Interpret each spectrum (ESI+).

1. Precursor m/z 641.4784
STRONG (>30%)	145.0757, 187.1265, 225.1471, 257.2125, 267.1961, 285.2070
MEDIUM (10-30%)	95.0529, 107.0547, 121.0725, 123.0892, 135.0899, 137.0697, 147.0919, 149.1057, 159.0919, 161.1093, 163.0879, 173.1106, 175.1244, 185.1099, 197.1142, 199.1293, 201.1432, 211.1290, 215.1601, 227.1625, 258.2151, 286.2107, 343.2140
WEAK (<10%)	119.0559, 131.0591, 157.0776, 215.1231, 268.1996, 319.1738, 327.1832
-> By mass alone: 159.0919 C10H11N2+, 147.0919 C9H11N2+, 145.0757 C9H9N2+. No formula scored well. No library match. Retention time: 260 s.

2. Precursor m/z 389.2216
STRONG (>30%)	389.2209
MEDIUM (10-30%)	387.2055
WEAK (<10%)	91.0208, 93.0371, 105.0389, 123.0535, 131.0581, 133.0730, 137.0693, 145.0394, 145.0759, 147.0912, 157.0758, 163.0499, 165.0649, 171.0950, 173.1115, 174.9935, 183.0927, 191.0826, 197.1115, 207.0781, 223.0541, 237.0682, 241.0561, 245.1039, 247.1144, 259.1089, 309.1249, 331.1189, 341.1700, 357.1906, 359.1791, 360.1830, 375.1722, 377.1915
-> By mass alone: 157.0758 C10H9N2+, 147.0912 C9H11N2+, 145.0759 C9H9N2+. No formula scored well. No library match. Retention time: 257 s.

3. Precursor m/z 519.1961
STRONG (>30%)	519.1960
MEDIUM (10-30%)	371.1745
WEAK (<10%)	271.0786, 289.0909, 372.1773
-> Ranked ion formulas (unconfirmed): C29H31N2O5S+ 0.40. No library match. Retention time: 370 s.

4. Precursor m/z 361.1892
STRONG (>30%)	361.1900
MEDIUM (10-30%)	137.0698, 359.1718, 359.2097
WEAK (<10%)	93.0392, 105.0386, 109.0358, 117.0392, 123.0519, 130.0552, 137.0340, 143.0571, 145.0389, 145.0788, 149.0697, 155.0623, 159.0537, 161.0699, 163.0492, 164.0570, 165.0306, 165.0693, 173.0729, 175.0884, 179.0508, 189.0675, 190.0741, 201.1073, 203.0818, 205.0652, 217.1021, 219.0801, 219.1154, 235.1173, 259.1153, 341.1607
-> By mass alone: 137.0340 C6H5N2O2+. No formula scored well. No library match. Retention time: 182 s.

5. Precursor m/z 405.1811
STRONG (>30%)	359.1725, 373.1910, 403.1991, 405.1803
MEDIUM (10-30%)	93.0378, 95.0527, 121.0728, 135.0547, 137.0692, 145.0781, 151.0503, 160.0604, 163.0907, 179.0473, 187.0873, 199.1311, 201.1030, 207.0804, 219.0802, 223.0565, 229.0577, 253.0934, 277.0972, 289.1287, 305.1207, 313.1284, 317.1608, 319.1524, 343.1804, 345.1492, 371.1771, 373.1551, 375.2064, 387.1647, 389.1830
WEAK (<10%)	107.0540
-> Precursor loses CH4O to 373.1551. By mass alone: 160.0604 C6H10NO4+. No formula scored well. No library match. Retention time: 181 s.

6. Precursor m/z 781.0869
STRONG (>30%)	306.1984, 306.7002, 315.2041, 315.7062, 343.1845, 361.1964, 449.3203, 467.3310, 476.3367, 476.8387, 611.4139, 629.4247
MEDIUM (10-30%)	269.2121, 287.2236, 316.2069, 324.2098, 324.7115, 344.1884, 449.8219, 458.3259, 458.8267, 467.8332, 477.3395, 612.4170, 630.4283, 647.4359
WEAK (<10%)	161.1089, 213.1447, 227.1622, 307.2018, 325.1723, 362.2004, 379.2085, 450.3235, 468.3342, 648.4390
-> No formula scored well. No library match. Retention time: 359 s.

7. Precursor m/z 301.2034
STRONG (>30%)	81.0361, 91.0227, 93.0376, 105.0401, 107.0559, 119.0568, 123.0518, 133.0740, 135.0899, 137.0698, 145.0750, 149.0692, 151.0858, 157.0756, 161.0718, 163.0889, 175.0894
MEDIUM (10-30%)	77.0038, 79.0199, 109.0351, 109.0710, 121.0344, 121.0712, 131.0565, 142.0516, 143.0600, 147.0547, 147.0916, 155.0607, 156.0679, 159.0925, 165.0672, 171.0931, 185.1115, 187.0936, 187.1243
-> By mass alone: 157.0756 C10H9N2+, 155.0607 C10H7N2+, 147.0916 C9H11N2+, 143.0600 C9H7N2+. No formula scored well. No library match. Retention time: 103 s.

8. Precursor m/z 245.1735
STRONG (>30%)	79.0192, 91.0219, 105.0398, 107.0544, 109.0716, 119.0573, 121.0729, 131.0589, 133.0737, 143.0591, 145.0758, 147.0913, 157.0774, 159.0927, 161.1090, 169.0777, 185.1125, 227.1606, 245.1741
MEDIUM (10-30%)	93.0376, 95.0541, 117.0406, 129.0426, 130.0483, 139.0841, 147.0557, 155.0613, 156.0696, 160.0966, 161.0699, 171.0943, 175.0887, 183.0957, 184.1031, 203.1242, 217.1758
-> No formula scored well. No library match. Retention time: 387 s.

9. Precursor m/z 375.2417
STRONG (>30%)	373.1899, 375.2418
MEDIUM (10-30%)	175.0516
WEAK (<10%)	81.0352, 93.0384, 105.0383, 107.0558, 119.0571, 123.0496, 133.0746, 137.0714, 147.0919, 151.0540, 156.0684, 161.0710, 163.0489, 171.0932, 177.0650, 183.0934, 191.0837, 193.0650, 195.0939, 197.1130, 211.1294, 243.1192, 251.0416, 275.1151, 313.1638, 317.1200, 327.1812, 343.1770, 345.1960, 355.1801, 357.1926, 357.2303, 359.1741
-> By mass alone: 147.0919 C9H11N2+, 137.0714 C7H9N2O+. No formula scored well. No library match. Retention time: 247 s.

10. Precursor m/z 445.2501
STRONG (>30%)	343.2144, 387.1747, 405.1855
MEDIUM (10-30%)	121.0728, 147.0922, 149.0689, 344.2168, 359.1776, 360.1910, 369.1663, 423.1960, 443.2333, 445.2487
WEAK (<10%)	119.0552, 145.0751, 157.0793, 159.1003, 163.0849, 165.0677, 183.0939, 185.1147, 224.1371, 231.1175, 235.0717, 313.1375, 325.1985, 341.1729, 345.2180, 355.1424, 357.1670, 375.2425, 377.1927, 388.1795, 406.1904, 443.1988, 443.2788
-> By mass alone: 147.0922 C9H11N2+. No formula scored well. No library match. Retention time: 236 s.

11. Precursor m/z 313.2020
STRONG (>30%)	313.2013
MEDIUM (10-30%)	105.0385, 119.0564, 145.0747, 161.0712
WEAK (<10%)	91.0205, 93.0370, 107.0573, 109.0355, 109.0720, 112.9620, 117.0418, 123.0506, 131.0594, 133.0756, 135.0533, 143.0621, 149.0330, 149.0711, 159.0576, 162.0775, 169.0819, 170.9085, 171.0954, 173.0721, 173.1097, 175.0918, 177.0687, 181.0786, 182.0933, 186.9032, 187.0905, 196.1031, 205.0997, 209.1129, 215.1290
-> By mass alone: 133.0756 C8H9N2+. No formula scored well. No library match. Retention time: 373 s.

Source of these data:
Acquired on: maXis
Sample metadata: extract: dichloromethane-methanol (1:1); run type: standard; method: C18 reverse phase, ESI positive, maXis
Dataset: Sarcophyton coral samples from Palau
Repository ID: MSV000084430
